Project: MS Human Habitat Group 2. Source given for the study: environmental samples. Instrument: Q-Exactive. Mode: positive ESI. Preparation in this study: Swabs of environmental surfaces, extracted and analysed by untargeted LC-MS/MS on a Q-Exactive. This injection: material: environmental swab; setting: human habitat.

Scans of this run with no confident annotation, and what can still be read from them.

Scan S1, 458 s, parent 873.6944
79.055 32 C6H7+
81.071 141 C6H9+
87.045 67 C4H7O2+
89.061 113
93.071 61 C7H9+
95.017 142
95.087 175
107.087 33 C8H11+
109.102 55 C8H13+
115.076 33 C6H11O2+
147.049 112
554.114 34
579.544 33
593.460 40
596.479 44 C37H65NaO4+•
619.477 52 C41H63O4+
866.328 32
873.693 999 precursor
-> Tentative composition C55H94NaO6+. The call may need more than this one scan. (p = 0.62)

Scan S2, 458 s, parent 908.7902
81.070 711 C6H9+
83.087 403 C6H11+
89.060 233
93.070 206 C7H9+
95.086 869 C7H11+
97.103 283
109.101 543 C8H13+
121.101 267 C9H13+
123.117 254 C9H15+
135.117 232 C10H15+
575.503 524
576.509 221
577.518 999
578.523 429
591.496 230
601.518 679
602.521 337
617.513 227
-> C55H106NO8+; most likely C55H102O8 as [M+NH4]+. No structure assigned. Another ion of the same compound would help confirm this. (p = 0.72)

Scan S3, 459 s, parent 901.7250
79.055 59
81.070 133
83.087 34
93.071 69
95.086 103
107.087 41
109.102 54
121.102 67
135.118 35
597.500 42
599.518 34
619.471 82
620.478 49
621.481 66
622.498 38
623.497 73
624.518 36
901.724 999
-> Small ions: 121.102 C9H13+, 109.102 C8H13+, 95.086 C7H11+, 81.070 C6H9+, 79.055 C6H7+. No formula scored well. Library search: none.

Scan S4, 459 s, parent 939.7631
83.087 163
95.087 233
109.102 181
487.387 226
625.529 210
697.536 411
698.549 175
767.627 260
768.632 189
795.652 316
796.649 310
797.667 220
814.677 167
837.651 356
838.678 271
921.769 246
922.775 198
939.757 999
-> Small ions: 109.102 C8H13+, 95.087 C7H11+, 83.087 C6H11+. No formula scored well. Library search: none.

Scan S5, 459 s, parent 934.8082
79.055 173 C6H7+
81.070 698 C6H9+
83.086 453 C6H11+
93.071 204
95.086 779 C7H11+
97.102 294 C7H13+
107.087 250 C8H11+
109.101 433 C8H13+
121.101 373 C9H13+
123.118 169 C9H15+
135.119 275
149.134 161 C11H17+
265.255 137 C18H33O+
601.519 999 C39H69O4+
602.519 468 C38H68NO4+
603.534 833
604.534 287
617.515 319 C39H69O5+
-> Tentative composition C57H108NO8+. (p = 0.79)

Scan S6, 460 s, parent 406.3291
89.061 193
97.077 43
135.004 68
203.068 65
269.043 74
360.324 689 C22H43NNaO+ loss of CH2O2
361.335 198
376.682 46
406.329 999 precursor
-> Tentatively 4-hydroxy-1-octadecylpyrrolidine-2-carboxylic acid, CCCCCCCCCCCCCCCCCCN1CC(O)CC1C(=O)O or a related isomer (C23H45NO3, [M+Na]+). (p = 0.58)

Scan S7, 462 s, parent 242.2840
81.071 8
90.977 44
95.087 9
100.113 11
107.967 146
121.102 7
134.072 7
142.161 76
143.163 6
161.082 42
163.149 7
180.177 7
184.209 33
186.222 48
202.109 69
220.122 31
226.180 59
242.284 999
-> Composition C16H36N+; not identified further.

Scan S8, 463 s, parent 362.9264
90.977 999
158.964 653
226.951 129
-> Reads as salt cluster ion (C5H5O10Na6+). (p = 0.94)

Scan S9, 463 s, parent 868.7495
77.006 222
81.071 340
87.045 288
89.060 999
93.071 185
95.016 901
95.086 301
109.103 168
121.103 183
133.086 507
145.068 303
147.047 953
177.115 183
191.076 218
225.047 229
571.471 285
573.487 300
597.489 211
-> Small ions: 95.086 C7H11+, 89.060 C4H9O2+, 87.045 C4H7O2+, 81.071 C6H9+. Often a marker: 89.060 (polyethylene glycol unit); isomers are possible. No formula scored well. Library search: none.

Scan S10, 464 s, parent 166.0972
83.025 83 C3H3N2O+ loss of C5H9N
83.061 117 C4H7N2+ loss of C4H5NO
84.045 32
107.061 39
109.076 87 C6H9N2+ loss of C2H3NO
122.071 34
123.092 51 C7H11N2+ loss of HNCO
124.087 999 C6H10N3+ loss of C2H2O
125.082 968
126.066 34
126.103 31
148.087 75 C8H10N3+ loss of H2O
149.071 54 C8H9N2O+ loss of NH3
149.082 43
150.066 42 C7H8N3O+ loss of CH4
150.103 65
166.097 404 precursor
-> C8H12N3O+; most likely C8H11N3O as [M+H]+. No structure assigned. (p = 0.87).
Candidates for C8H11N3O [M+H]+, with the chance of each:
  N-(2,5-dimethylpyrimidin-4-yl)acetamide, CC(=O)Nc1nc(C)ncc1C (in silico) (0.09)
  CC(=O)Nc1cnc(C)nc1C (in silico) (0.04)
  CC(=O)Nc1nc(C)cnc1C (in silico) (0.04)
  not listed (0.83)

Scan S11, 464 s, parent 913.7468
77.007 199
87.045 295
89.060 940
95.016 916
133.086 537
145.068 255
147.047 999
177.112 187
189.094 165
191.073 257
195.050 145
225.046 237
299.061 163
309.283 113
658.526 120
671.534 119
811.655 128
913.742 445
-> Tentative composition C55H102NaO8+. This scan alone may not settle the call. Some main peaks are unassigned, so the spectrum may be mixed.

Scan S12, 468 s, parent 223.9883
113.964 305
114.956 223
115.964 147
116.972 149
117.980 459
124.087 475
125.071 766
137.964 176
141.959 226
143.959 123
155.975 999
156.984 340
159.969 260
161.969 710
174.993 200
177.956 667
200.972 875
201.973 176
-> Likely inorganic or metal-containing ion. (p = 0.80)

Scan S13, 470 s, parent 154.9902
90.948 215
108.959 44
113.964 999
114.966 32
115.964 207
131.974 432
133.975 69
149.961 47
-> Likely inorganic or metal-containing ion. (p = 0.80)

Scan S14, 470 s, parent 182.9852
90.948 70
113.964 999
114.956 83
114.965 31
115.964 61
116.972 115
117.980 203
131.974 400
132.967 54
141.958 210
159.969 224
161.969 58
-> Likely inorganic or metal-containing ion. (p = 0.80)

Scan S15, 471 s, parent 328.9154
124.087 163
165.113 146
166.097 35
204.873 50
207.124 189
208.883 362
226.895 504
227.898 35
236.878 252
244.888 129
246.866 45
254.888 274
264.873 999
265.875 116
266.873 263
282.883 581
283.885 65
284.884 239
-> Likely inorganic or metal-containing ion. (p = 0.80)

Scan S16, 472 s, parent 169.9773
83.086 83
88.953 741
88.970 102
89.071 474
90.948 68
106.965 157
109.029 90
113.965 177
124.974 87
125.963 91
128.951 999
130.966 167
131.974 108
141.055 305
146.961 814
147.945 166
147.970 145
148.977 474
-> Likely inorganic or metal-containing ion. (p = 0.80)

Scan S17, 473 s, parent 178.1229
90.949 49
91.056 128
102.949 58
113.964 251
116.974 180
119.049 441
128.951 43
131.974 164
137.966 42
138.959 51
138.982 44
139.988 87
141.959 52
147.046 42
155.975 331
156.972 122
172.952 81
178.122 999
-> Tentative composition C11H16NO+.

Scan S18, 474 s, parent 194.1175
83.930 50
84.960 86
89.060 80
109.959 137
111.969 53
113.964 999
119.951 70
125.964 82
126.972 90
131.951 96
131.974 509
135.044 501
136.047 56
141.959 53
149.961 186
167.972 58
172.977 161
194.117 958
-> Tentative composition C11H16NO2+. Some main peaks are unassigned, so the spectrum may be mixed.

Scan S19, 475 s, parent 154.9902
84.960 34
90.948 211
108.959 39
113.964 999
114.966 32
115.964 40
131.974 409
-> Likely inorganic or metal-containing ion. (p = 0.80)

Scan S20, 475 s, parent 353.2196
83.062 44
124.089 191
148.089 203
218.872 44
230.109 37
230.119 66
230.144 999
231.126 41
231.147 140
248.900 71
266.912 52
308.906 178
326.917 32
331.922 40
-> Reads as magnesium adduct ion (MgC13H35N3O4S+). (p = 0.71)

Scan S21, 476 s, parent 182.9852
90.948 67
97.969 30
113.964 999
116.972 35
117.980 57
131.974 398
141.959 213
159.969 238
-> Likely inorganic or metal-containing ion. (p = 0.80)

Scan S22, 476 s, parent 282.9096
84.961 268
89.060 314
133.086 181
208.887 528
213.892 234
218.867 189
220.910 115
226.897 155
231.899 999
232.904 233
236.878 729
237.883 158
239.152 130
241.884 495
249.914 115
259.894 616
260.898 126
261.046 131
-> Likely inorganic or metal-containing ion. (p = 0.80)

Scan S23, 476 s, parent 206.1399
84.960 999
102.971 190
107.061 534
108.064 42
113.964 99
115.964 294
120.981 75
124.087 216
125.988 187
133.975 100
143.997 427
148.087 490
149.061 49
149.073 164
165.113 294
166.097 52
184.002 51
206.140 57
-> Composition C10H16N5+; not identified further. This scan alone may not settle the call. Some main peaks are unassigned, so the spectrum may be mixed.

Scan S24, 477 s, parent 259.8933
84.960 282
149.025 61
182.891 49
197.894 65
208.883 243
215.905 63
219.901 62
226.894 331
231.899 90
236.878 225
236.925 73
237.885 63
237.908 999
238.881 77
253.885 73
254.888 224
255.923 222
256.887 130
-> Likely inorganic or metal-containing ion. (p = 0.80)

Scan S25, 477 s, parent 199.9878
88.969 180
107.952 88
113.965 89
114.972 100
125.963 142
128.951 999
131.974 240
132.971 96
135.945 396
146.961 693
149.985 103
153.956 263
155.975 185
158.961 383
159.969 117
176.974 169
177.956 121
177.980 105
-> Likely inorganic or metal-containing ion. (p = 0.80)
